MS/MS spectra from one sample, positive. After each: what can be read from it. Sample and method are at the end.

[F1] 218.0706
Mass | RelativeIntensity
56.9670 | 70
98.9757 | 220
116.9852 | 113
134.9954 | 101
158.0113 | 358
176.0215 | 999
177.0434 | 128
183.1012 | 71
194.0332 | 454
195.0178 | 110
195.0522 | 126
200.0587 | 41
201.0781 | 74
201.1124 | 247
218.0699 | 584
Reads as calcium adduct ion (CaC7H16NO4+). Confidence 0.69. Observed at 17.3 min.

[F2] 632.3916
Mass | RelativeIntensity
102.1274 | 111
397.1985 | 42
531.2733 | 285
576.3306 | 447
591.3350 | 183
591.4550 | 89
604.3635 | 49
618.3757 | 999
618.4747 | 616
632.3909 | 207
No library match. Formula: undetermined. Neutral losses: C4H8 to 576.3306. By mass alone: 102.1274 C6H16N+. Observed at 2.2 min.

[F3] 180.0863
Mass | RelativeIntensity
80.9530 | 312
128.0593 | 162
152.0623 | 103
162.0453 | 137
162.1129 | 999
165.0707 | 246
Tentative composition C6H14NO5+. Some main peaks are unassigned, so the spectrum may be mixed. Observed at 0.4 min.

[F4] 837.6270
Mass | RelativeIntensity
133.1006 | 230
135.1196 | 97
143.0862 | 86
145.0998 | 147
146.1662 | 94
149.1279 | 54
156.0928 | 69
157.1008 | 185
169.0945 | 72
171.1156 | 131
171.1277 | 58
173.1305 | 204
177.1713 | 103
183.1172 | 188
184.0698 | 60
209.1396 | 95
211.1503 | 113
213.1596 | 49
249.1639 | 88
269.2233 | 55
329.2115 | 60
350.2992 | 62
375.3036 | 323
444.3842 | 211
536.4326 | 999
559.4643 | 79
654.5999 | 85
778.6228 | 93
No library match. Formula: undetermined. By mass alone: 157.1008 C12H13+, 149.1279 C6H17N2O2+, 143.0862 C11H11+, 133.1006 C10H13+. Observed at 9.7 min.

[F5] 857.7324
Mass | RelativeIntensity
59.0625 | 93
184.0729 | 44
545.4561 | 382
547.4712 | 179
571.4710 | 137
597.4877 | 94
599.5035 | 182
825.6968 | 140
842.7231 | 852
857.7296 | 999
Tentative composition C53H97N2O6+. This ion alone may not settle the call. Observed at 9.7 min.

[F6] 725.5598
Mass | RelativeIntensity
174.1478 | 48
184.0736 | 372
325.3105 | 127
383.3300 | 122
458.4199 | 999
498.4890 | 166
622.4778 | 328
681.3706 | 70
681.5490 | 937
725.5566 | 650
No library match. Ranked ion formulas (unconfirmed): C41H78N2O6P+ (score 0.52, explains 86%). If right, neutral C41H77N2O6P, [M+H]+. Assuming C41H78N2O6P+: main product ions: 498.4890 C31H64NO3+, 383.3300 C27H43O+, 325.3105 C21H41O2+, 184.0736 C5H15NO4P+. Observed at 5.2 min.

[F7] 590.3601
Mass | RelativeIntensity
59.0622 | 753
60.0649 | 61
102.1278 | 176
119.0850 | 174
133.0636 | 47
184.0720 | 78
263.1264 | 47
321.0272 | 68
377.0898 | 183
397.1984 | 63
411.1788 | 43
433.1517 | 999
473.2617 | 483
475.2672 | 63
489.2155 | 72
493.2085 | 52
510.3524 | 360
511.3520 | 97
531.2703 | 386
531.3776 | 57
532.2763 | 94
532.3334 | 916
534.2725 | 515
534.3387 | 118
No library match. Formula: undetermined. By mass alone: 119.0850 C9H11+, 102.1278 C6H16N+. Observed at 2.1 min.

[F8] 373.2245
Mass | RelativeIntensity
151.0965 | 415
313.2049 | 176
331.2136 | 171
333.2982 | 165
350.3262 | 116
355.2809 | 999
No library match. Formula: undetermined. Neutral losses: C2H2O to 331.2136, C2H4O2 to 313.2049. Observed at 2.3 min.

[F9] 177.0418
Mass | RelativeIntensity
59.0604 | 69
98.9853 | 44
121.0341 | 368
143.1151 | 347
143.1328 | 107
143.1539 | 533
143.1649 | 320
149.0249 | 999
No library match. Formula: undetermined. By mass alone: 59.0604 C2H7N2+. Observed at 11.7 min.

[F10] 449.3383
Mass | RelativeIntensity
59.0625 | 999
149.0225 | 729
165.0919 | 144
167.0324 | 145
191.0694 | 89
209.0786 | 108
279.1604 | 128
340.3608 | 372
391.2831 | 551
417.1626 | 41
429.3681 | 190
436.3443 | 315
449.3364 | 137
Tentative composition C24H50O5P+. May be an in-source fragment. Some main peaks are unassigned, so the spectrum may be mixed. Observed at 5.4 min.

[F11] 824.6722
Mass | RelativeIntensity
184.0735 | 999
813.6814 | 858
Tentative composition C46H93N2NaO6P+. What was isolated is the M+1 isotope of that ion. Confidence 0.52. Observed at 8.1 min.

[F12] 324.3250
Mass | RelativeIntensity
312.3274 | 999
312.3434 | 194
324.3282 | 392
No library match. Ranked ion formulas (unconfirmed): C21H42NO+ (score 0.55, explains 52%). If right, neutral C21H41NO, [M+H]+. Observed at 4.5 min.

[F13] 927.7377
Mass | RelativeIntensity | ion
339.2884 | 37 | 
575.5003 | 159 | 
577.5158 | 36 | 
599.4985 | 43 | C37H68NaO4+
601.5161 | 428 | 
603.5306 | 97 | C37H72NaO4+
623.5005 | 202 | 
625.5171 | 214 | 
649.5146 | 98 | C41H70NaO4+
905.7532 | 161 | 
922.7819 | 791 | 
927.7400 | 999 | C59H100NaO6+ precursor
Tentative composition C59H100NaO6+. A better scan would help confirm this. Confidence 0.85. Observed at 10.3 min.

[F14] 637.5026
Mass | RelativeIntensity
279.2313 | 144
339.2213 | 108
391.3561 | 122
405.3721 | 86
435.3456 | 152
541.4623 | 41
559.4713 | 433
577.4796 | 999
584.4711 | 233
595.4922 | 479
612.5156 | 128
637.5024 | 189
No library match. Formula: undetermined. Neutral losses: C2H2O to 595.4922, C2H4O2 to 577.4796. Observed at 2.3 min.

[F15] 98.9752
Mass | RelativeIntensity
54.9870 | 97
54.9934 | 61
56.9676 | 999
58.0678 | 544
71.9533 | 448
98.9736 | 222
Reads as inorganic or metal-containing ion. Confidence 0.80. Observed at 18.1 min.

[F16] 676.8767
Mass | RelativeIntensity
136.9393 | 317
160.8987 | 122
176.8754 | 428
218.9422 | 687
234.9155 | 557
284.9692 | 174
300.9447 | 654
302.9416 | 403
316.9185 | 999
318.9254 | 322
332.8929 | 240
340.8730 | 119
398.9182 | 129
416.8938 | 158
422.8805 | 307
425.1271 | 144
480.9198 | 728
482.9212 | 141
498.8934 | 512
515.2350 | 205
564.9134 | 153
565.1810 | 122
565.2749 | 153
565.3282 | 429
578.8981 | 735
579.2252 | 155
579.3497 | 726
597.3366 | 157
Reads as inorganic or metal-containing ion. Confidence 0.65. Observed at 0.5 min.

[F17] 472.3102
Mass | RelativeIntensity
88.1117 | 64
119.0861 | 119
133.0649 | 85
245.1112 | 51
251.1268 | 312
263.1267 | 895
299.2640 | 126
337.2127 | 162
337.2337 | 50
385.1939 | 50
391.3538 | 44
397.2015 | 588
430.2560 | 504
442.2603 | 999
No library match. Formula: undetermined. By mass alone: 119.0861 C9H11+, 88.1117 C5H14N+. Observed at 1.0 min.

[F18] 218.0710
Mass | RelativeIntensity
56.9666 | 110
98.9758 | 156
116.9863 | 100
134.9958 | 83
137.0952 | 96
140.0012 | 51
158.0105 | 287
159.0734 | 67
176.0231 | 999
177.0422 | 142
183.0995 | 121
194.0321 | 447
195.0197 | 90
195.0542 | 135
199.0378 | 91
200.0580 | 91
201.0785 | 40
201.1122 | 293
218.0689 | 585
Reads as calcium adduct ion (CaC7H16NO4+). Confidence 0.69. Observed at 12.3 min.

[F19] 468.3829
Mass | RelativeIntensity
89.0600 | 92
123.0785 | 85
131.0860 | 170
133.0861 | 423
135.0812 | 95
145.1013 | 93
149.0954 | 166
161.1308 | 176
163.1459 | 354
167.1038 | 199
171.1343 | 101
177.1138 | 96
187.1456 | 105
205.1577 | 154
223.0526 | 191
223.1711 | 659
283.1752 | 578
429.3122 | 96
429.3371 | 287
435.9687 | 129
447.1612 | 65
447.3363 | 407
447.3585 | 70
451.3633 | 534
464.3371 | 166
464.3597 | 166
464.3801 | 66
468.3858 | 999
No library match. Formula: undetermined. By mass alone: 145.1013 C11H13+, 135.0812 C9H11O+, 133.0861 C6H13O3+, 131.0860 C10H11+, 89.0600 C4H9O2+. Possible markers: 133.0861 (polyethylene glycol unit). Observed at 1.5 min.

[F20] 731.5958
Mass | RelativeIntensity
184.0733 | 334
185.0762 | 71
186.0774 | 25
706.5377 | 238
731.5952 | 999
A weak lead: SM 36:2;O2, C41H81N2O6P, [M+H]+. What was isolated is the M+2 isotope of that ion. Confidence 0.57. Observed at 6.1 min.

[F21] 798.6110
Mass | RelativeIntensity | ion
184.0734 | 999 | C5H15NO4P+
185.0762 | 97 | 
786.5986 | 169 | 
787.6035 | 109 | 
788.6068 | 54 | 
Likely the lipid SM 39:5;O3 (C44H81N2O7P, [M+NH4]+). Confidence 0.71. Observed at 7.2 min.

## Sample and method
Organism or sample type: Homo sapiens
Run details: material: plasma
Dataset: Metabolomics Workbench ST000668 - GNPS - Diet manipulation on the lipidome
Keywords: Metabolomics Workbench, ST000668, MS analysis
